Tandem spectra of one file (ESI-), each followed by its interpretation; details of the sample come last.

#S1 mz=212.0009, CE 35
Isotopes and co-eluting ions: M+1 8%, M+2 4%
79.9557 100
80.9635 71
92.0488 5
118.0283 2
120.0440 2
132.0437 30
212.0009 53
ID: Ion formula C8H6NO4S-; adduct and structure open. A better scan would help confirm this. Some main peaks are unassigned, so the spectrum may be mixed. tR 221 s.

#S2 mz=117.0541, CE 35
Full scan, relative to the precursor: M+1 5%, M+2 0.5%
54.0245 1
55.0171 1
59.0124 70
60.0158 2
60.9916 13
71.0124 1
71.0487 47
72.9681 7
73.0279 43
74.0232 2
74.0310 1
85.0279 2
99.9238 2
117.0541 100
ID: Neutral losses: CH2O2 to 71.0487, C4H8 to 60.9916. tR 168 s.

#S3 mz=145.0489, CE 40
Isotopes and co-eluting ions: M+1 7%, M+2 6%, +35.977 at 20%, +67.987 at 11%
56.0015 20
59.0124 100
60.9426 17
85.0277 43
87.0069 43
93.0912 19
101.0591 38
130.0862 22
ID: Neutral losses: CO2 to 101.0591, C2H4O2 to 85.0277. tR 205 s.

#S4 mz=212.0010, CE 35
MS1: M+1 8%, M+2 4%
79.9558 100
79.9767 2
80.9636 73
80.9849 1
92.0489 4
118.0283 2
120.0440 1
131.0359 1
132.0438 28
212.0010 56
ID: Ion formula C8H6NO4S-; adduct and structure open. A better scan would help confirm this. Some main peaks are unassigned, so the spectrum may be mixed. tR 196 s.

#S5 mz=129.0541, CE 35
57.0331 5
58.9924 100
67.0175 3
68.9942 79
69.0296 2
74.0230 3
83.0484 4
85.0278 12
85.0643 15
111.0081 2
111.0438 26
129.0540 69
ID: No confident match or formula. The spectrum may be mixed. tR 177 s.

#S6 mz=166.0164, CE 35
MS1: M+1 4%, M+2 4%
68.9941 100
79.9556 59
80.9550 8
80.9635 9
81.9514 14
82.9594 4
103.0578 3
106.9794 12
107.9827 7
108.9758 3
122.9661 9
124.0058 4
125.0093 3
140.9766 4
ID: Reads as inorganic or metal-containing ion. tR 221 s.

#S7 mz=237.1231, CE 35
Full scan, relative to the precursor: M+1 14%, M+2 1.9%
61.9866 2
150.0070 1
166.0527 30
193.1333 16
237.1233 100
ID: Ion formula probably C12H17N2O3-. A better scan would help confirm this. tR 224 s.

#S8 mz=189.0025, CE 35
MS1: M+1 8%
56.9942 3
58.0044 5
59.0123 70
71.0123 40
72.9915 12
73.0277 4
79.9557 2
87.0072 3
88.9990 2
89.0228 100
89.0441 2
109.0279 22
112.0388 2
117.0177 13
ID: Ion formula probably C6H5O7-. A better scan would help confirm this. Some main peaks are unassigned, so the spectrum may be mixed. tR 218 s.

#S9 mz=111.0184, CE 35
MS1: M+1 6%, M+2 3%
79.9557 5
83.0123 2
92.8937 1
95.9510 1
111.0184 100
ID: Reads as inorganic or metal-containing ion. tR 227 s.

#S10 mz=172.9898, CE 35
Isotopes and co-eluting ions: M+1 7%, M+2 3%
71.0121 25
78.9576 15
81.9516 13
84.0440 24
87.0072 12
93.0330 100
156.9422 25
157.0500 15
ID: Ion formula C6H5O4S-; adduct and structure open. A better scan would help confirm this. Some main peaks are unassigned, so the spectrum may be mixed. tR 208 s.

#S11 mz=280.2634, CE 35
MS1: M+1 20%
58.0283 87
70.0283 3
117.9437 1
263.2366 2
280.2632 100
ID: Ion formula C18H34NO-; adduct and structure open. tR 186 s.

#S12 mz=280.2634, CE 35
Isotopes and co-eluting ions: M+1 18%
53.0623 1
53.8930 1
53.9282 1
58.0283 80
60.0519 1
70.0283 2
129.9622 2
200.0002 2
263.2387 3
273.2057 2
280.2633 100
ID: Ion formula C18H34NO-; adduct and structure open. tR 211 s.

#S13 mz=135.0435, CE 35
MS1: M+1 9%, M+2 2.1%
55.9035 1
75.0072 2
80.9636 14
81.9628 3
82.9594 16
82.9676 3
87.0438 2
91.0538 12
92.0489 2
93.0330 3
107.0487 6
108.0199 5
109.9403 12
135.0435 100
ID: Neutral losses: CO to 107.0487, C2H2O to 93.0330, CO2 to 91.0538. By mass alone: 108.0199 C4H2N3O-. tR 178 s.

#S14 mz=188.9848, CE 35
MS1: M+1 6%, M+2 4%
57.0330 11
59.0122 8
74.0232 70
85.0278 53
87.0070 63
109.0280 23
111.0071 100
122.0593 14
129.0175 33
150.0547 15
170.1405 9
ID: Neutral losses: SO3 to 109.0280. tR 196 s.

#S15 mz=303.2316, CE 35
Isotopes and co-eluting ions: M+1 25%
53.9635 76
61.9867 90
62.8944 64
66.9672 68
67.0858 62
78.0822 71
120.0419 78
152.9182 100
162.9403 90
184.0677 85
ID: Ion formula probably C20H31O2-. Some main peaks are unassigned, so the spectrum may be mixed. tR 183 s.

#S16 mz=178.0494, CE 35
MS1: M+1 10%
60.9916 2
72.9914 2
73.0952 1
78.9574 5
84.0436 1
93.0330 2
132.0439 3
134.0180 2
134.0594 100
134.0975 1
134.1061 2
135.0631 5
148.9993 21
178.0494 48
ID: Ion formula probably C9H8NO3-. The call may need more than this one scan. tR 162 s.

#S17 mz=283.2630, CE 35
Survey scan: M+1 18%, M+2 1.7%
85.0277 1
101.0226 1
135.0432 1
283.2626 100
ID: Ion formula probably C18H35O2-. tR 165 s.

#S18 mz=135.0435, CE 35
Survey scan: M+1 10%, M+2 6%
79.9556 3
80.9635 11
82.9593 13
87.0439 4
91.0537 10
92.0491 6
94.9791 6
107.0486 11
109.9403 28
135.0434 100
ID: Neutral losses: CO to 107.0486, CO2 to 91.0537. tR 202 s.

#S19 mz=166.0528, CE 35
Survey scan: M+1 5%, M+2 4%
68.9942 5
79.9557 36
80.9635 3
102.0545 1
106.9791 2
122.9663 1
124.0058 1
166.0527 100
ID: Reads as inorganic or metal-containing ion. A better scan would help confirm this. tR 209 s.

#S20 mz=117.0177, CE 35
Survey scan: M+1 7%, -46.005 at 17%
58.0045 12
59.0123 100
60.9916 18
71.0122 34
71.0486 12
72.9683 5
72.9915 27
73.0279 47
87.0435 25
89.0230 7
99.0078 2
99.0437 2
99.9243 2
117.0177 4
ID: Neutral losses: CO2 to 73.0279, CH2O2 to 71.0122. tR 215 s.

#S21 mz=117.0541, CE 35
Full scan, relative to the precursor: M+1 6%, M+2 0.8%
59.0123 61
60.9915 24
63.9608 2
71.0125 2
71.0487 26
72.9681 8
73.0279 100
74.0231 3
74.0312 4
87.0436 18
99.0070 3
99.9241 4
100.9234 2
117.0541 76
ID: Neutral losses: CH2O to 87.0436, CH2O2 to 71.0487, C4H8 to 60.9915. tR 192 s.

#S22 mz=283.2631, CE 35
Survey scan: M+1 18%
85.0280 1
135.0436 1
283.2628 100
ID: Ion formula probably C18H35O2-. tR 189 s.

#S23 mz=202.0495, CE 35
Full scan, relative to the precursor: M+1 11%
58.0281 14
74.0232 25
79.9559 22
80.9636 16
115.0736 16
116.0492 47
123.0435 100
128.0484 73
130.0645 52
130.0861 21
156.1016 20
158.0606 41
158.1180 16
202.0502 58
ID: Tentatively Indole-3-pyrubate, O=C(O)C(=O)Cc1c[nH]c2ccccc12 (C11H9NO3, [M-H]-). Some main peaks are unassigned, so the spectrum may be mixed. tR 162 s.

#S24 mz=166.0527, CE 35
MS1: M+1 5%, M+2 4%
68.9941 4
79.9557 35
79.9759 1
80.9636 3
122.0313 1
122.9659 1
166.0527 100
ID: Reads as inorganic or metal-containing ion. A better scan would help confirm this. tR 180 s.

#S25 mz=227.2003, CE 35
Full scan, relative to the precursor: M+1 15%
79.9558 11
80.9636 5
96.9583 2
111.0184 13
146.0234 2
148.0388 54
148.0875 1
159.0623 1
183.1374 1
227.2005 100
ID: Ion formula probably C14H27O2-. A better scan would help confirm this. tR 187 s.

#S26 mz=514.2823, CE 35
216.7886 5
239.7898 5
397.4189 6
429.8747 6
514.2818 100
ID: Ion formula probably C26H44NO7S-. tR 183 s.

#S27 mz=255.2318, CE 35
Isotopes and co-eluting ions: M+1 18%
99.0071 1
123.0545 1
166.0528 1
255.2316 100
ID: Ion formula probably C16H31O2-. tR 224 s.

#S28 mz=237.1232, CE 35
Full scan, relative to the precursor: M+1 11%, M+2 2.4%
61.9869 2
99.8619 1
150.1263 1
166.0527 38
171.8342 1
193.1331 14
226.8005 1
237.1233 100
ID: Ion formula probably C12H17N2O3-. A better scan would help confirm this. tR 193 s.

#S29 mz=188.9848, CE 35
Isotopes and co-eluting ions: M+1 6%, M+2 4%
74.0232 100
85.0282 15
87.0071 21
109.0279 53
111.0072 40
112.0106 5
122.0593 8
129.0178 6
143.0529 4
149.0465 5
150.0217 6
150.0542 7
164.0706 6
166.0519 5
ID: Ion formula probably C6H5O5S-. The call may need more than this one scan. Some main peaks are unassigned, so the spectrum may be mixed. tR 171 s.

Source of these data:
Organism: Mus musculus
MS platform: Thermo Q Exactive Orbitrap
Treatment: 13C-glucose infusion of dam for 3 hours
Health: normal pregnancy (euglycemic)
Genotype: wild type dam
Material: maternal serum
Time: embryonic day 15
This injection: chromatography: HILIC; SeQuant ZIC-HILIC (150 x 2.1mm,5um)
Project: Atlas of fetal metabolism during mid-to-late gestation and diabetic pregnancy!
